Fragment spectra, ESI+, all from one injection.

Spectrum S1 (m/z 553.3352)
70.0647[0.335][C4H8N+] 147.0760[0.300][C5H11N2O3+] 183.1488[0.243] 211.1435[0.238][C11H19N2O2+] 229.1545[0.145][C11H21N2O3+] 244.1288[0.725][C10H18N3O4+] 245.1140[0.097] 245.1307[0.100] 291.1450[0.284][C14H19N4O3+] 553.3336[1.000][C26H45N6O7+ precursor]
Call: Tentatively CC(C)CC(N)C(=O)N1CCCC1C(=O)NC(C(=O)N1CCCC1C(=O)NC(CCC(N)=O)C(=O)O)C(C)C or a related isomer (C26H44N6O7, [M+H]+). RT 1.4 min.
Ranked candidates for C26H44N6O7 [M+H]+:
- 0.51 CC(C)CC(N)C(=O)N1CCCC1C(=O)NC(C(=O)N1CCCC1C(=O)NC(CCC(N)=O)C(=O)O)C(C)C
- 0.49 not listed

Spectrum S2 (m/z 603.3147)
70.0648[0.271][C4H8N+] 136.0752[0.167][C8H10NO+] 147.0762[0.312][C5H11N2O3+] 169.1332[0.243][C9H17N2O+] 197.1283[0.236][C10H17N2O2+] 229.1544[0.131][C11H21N2O3+] 233.1281[0.140][C13H17N2O2+] 244.1289[1.000][C10H18N3O4+] 328.2232[0.159][C16H30N3O4+] 603.3126[0.964][C29H43N6O8+ precursor]
Call: Likely CC(C)C(N)C(=O)N1CCCC1C(=O)NC(Cc1ccc(O)cc1)C(=O)N1CCCC1C(=O)NC(CCC(N)=O)C(=O)O or a close isomer (C29H42N6O8, [M+H]+). Likely class: Polypeptides. RT 1.4 min.
Ranked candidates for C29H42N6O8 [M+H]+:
- 0.78 CC(C)C(N)C(=O)N1CCCC1C(=O)NC(Cc1ccc(O)cc1)C(=O)N1CCCC1C(=O)NC(CCC(N)=O)C(=O)O
- 0.22 not listed

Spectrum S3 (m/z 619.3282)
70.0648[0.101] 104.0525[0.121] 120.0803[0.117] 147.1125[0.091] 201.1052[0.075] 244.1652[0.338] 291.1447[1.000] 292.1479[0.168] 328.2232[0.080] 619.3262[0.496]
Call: Small ions: 147.1125 C6H15N2O2+, 120.0803 C8H10N+, 70.0648 C4H8N+. Ranked ion formulas (unconfirmed): C30H47N6O6S+ (score 0.15, explains 100%). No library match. RT 1.4 min.

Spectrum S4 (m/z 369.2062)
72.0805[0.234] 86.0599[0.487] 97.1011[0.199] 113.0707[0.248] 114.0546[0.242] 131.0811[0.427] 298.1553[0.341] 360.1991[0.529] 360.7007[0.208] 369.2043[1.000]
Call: Small ions: 131.0811 C5H11N2O2+, 114.0546 C5H8NO2+, 113.0707 C5H9N2O+, 97.1011 C7H13+, 86.0599 C4H8NO+, 72.0805 C4H10N+. No confident formula. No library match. RT 1.4 min.

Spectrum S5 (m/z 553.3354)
70.0648[0.292][C4H8N+] 147.0758[0.315][C5H11N2O3+] 183.1488[0.214] 211.1434[0.230][C11H19N2O2+] 229.1540[0.131][C11H21N2O3+] 244.1286[0.761][C10H18N3O4+] 245.1152[0.117] 245.1298[0.103] 291.1447[0.227][C14H19N4O3+] 553.3331[1.000][C26H45N6O7+ precursor]
Call: Tentatively CC(C)CC(N)C(=O)N1CCCC1C(=O)NC(C(=O)N1CCCC1C(=O)NC(CCC(N)=O)C(=O)O)C(C)C or a related isomer (C26H44N6O7, [M+H]+). RT 1.4 min.
Ranked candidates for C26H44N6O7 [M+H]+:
- 0.51 CC(C)CC(N)C(=O)N1CCCC1C(=O)NC(C(=O)N1CCCC1C(=O)NC(CCC(N)=O)C(=O)O)C(C)C
- 0.49 not listed

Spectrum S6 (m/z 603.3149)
70.0648[0.291][C4H8N+] 136.0752[0.178][C8H10NO+] 147.0761[0.335][C5H11N2O3+] 169.1331[0.245][C9H17N2O+] 197.1280[0.247][C10H17N2O2+] 229.1542[0.144][C11H21N2O3+] 233.1278[0.126][C13H17N2O2+] 244.1285[1.000][C10H18N3O4+] 328.2226[0.209][C16H30N3O4+] 603.3116[0.989][C29H43N6O8+ precursor]
Call: Likely CC(C)C(N)C(=O)N1CCCC1C(=O)NC(Cc1ccc(O)cc1)C(=O)N1CCCC1C(=O)NC(CCC(N)=O)C(=O)O or a close isomer (C29H42N6O8, [M+H]+). RT 1.4 min.
Ranked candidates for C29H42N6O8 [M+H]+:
- 0.78 CC(C)C(N)C(=O)N1CCCC1C(=O)NC(Cc1ccc(O)cc1)C(=O)N1CCCC1C(=O)NC(CCC(N)=O)C(=O)O
- 0.22 not listed

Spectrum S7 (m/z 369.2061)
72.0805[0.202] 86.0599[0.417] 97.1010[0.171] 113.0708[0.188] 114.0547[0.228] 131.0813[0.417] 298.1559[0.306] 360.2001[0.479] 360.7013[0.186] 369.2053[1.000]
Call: Small ions: 131.0813 C5H11N2O2+, 114.0547 C5H8NO2+, 113.0708 C5H9N2O+, 97.1010 C7H13+, 86.0599 C4H8NO+, 72.0805 C4H10N+. No confident formula. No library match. RT 1.4 min.

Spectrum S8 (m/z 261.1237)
70.0649[0.288][C4H8N+] 98.0599[0.084][C5H8NO+] 103.0541[0.087][C8H7+] 107.0490[0.516][C7H7O+] 116.0704[0.605][C5H10NO2+] 120.0806[0.974][C8H10N+] 136.0756[0.380][C8H10NO+] 154.0732[0.163][C7H10N2O2+•] 155.0806[0.118][C7H11N2O2+] 261.1232[1.000][C14H17N2O3+ precursor]
Call: Likely cyclo(tyrosyl-prolyl), O=C1NC(Cc2ccc(O)cc2)C(=O)N2CCCC12 or a close isomer (C14H16N2O3, [M+H]+). Likely class: Carboxylic acids and derivatives. RT 1.4 min.
Ranked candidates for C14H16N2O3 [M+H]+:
- 0.87 cyclo(tyrosyl-prolyl), O=C1NC(Cc2ccc(O)cc2)C(=O)N2CCCC12
- 0.05 O=C1NC2CCCN(C2=O)C1Cc1ccc(O)cc1
- 0.08 not listed

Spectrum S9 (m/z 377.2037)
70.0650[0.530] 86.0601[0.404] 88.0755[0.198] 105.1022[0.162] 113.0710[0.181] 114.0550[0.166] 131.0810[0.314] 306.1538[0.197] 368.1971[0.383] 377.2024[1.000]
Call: Small ions: 131.0810 C5H11N2O2+, 114.0550 C5H8NO2+, 113.0710 C5H9N2O+, 105.1022 C4H13N2O+, 88.0755 C4H10NO+, 86.0601 C4H8NO+, 70.0650 C4H8N+. Often a marker: 70.0650 (proline immonium); isomers are possible. No confident formula. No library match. RT 1.4 min.

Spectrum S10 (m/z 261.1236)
70.0651[0.324][C4H8N+] 91.0543[0.077][C7H7+] 98.0597[0.085][C5H8NO+] 107.0491[0.583][C7H7O+] 116.0706[0.513][C5H10NO2+] 120.0808[0.921][C8H10N+] 136.0759[0.416][C8H10NO+] 154.0735[0.133][C7H10N2O2+•] 155.0814[0.115][C7H11N2O2+] 261.1233[1.000][C14H17N2O3+ precursor]
Call: Likely cyclo(tyrosyl-prolyl), O=C1NC(Cc2ccc(O)cc2)C(=O)N2CCCC12 or a close isomer (C14H16N2O3, [M+H]+). Likely class: Carboxylic acids and derivatives. RT 1.5 min.
Ranked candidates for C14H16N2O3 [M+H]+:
- 0.87 cyclo(tyrosyl-prolyl), O=C1NC(Cc2ccc(O)cc2)C(=O)N2CCCC12
- 0.05 O=C1NC2CCCN(C2=O)C1Cc1ccc(O)cc1
- 0.08 not listed

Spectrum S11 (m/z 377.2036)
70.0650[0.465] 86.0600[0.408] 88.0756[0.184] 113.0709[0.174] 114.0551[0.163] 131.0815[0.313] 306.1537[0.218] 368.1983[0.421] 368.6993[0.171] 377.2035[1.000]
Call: Small ions: 131.0815 C5H11N2O2+, 114.0551 C5H8NO2+, 113.0709 C5H9N2O+, 88.0756 C4H10NO+, 86.0600 C4H8NO+, 70.0650 C4H8N+. Often a marker: 70.0650 (proline immonium); isomers are possible. No confident formula. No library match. RT 1.5 min.

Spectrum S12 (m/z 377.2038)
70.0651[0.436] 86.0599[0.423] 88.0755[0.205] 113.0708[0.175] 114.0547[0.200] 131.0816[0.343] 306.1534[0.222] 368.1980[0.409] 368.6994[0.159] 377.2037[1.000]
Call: Small ions: 131.0816 C5H11N2O2+, 114.0547 C5H8NO2+, 113.0708 C5H9N2O+, 88.0755 C4H10NO+, 86.0599 C4H8NO+, 70.0651 C4H8N+. Often a marker: 70.0651 (proline immonium); isomers are possible. No confident formula. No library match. RT 1.5 min.

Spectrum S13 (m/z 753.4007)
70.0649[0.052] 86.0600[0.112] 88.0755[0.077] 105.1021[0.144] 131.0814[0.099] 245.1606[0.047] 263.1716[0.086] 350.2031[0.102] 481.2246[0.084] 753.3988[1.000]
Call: Small ions: 131.0814 C5H11N2O2+, 105.1021 C4H13N2O+, 88.0755 C4H10NO+, 86.0600 C4H8NO+, 70.0649 C4H8N+. Often a marker: 70.0649 (proline immonium); isomers are possible. No confident formula. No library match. RT 1.5 min.

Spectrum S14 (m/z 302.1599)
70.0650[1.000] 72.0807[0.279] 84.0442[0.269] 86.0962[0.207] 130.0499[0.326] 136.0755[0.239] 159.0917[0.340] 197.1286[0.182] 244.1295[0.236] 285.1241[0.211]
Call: Small ions: 159.0917 C10H11N2+, 136.0755 C8H10NO+, 130.0499 C5H8NO3+, 86.0962 C5H12N+, 84.0442 C4H6NO+, 72.0807 C4H10N+, 70.0650 C4H8N+. Often a marker: 159.0917 (tryptophan immonium), 136.0755 (tyrosine immonium), 86.0962 (leucine or isoleucine immonium); isomers are possible. No confident formula. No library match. RT 1.5 min.

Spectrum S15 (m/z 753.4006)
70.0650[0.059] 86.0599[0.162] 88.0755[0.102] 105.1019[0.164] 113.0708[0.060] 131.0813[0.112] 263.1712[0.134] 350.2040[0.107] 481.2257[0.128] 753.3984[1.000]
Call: Small ions: 131.0813 C5H11N2O2+, 113.0708 C5H9N2O+, 105.1019 C4H13N2O+, 88.0755 C4H10NO+, 86.0599 C4H8NO+, 70.0650 C4H8N+. Often a marker: 70.0650 (proline immonium); isomers are possible. No confident formula. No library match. RT 1.5 min.

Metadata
Organism or sample type: Burkholderia
Instrument: impact
Sample: medium: LB; strain: Burkholderia cenocepacia K56-2; extract: solid-phase extraction; genotype: wild type
Data set: Burkholderia trimethoprim LB
